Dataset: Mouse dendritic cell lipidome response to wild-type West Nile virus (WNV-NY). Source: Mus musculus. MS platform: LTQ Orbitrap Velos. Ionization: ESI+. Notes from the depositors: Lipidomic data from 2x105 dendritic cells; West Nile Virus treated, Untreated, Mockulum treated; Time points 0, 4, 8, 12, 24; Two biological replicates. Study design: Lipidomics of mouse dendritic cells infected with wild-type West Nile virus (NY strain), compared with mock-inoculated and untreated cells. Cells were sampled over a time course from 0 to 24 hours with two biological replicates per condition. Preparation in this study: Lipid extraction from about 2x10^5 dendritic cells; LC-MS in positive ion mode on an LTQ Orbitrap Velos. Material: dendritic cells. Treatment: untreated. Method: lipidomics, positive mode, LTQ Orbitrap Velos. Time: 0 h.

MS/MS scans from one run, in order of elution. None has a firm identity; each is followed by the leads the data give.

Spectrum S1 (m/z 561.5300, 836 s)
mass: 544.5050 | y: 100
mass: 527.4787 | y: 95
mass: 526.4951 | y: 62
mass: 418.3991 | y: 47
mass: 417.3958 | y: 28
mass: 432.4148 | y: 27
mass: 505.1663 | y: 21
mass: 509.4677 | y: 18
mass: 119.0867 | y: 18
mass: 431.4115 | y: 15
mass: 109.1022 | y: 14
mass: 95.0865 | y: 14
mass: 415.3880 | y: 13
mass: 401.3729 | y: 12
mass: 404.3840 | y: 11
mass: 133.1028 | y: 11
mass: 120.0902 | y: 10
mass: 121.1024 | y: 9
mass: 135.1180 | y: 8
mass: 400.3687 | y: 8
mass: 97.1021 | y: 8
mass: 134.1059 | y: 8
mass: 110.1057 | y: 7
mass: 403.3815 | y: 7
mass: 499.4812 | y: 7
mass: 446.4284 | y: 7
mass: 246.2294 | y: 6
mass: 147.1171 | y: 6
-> Losses from the precursor: NH3 to 544.5050, H2O + NH3 to 526.4951. By mass alone: 97.1021 C7H13+.

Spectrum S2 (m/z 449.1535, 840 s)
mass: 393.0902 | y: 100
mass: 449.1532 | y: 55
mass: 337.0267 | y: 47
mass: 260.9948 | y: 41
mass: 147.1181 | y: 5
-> Ranked ion formulas (unconfirmed): C20H25N4O6S+ (100% of fragment height). Losses from the precursor: C4H8 to 393.0902.

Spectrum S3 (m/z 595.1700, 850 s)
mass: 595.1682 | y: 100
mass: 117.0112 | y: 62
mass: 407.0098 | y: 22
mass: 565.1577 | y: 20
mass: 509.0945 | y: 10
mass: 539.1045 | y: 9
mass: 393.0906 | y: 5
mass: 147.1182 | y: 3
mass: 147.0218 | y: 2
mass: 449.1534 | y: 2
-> Losses from the precursor: CH2O to 565.1577, C4H8 to 539.1045.

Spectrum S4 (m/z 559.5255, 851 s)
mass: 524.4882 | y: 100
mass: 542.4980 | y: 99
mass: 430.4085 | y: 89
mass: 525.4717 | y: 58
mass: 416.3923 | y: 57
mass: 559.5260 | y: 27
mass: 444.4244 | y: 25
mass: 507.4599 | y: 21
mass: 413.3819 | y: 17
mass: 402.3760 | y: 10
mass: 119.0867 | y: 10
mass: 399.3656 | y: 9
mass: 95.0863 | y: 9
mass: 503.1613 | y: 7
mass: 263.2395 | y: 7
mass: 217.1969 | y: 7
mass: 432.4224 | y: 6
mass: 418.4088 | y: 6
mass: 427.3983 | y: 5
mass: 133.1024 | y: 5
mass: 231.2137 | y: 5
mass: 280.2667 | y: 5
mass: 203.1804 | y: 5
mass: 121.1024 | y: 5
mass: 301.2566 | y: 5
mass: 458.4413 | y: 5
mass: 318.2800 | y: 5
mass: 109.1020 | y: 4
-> Tentative composition C36H67N2O2+. Confidence 0.81.
Peak formulas, by exact mass: m/z 95.0863 C7H11+; m/z 109.1020 C8H13+; m/z 119.0867 C9H11+; m/z 121.1024 C9H13+; m/z 133.1024 C10H13+; m/z 203.1804 C15H23+; m/z 217.1969 C16H25+; m/z 231.2137 C17H27+; m/z 263.2395 C18H31O+; m/z 280.2667 C18H34NO+; m/z 301.2566 C21H33O+; m/z 318.2800 C21H36NO+; m/z 399.3656 C28H47O+; m/z 402.3760 C27H48NO+; m/z 413.3819 C29H49O+; m/z 416.3923 C28H50NO+; m/z 418.4088 C28H52NO+; m/z 427.3983 C30H51O+; m/z 430.4085 C29H52NO+; m/z 432.4224 C29H54NO+; m/z 444.4244 C30H54NO+; m/z 458.4413 C31H56NO+; m/z 524.4882 C36H62NO+ loss of H2O + NH3; m/z 542.4980 C36H64NO2+ loss of NH3; m/z 559.5260 precursor

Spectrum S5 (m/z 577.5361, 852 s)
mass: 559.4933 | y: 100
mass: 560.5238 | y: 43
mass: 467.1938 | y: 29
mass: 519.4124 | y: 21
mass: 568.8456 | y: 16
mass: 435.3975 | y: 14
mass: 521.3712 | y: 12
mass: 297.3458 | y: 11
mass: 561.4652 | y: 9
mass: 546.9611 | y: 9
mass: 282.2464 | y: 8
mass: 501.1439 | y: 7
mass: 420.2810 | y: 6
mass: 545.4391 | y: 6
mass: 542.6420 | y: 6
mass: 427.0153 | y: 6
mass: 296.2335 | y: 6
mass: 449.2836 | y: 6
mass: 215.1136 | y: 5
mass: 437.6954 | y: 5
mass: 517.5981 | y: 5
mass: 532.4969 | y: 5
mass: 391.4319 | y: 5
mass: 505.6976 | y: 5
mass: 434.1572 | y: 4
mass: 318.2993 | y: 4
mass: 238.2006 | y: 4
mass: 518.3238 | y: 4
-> Tentative composition C36H69N2O3+. Another ion of the same compound would help confirm this.

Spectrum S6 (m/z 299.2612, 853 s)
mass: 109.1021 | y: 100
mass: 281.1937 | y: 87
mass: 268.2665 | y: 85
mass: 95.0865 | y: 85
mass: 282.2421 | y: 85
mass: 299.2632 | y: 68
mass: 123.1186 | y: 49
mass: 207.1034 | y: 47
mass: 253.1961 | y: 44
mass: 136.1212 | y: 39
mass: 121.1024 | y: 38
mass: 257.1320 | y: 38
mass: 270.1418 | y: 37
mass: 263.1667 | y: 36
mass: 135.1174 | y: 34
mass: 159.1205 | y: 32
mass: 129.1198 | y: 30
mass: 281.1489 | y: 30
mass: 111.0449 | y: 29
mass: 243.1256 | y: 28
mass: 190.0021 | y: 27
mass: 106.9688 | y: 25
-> Likely formula C18H34O3 ([M+H]+, ion C18H35O3+).

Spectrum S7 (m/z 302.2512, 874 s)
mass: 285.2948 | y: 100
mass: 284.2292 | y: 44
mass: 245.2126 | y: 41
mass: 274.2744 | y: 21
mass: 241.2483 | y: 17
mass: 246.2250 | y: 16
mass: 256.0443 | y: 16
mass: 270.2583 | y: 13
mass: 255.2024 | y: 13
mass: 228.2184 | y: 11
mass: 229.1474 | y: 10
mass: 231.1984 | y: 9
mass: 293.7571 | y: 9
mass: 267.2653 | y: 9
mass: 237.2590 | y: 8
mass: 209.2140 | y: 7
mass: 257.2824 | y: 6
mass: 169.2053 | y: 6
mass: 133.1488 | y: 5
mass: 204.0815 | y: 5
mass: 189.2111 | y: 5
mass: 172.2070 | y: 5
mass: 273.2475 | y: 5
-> Tentative composition C18H33NNaO+. Another ion of the same compound would help confirm this.

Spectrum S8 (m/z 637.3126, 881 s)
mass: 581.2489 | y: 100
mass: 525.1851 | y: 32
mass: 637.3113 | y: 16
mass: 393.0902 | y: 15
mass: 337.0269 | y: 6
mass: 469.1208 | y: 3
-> Ranked ion formulas (unconfirmed): C29H49O15+ (100% of fragment height). Losses from the precursor: C4H8 to 581.2489.
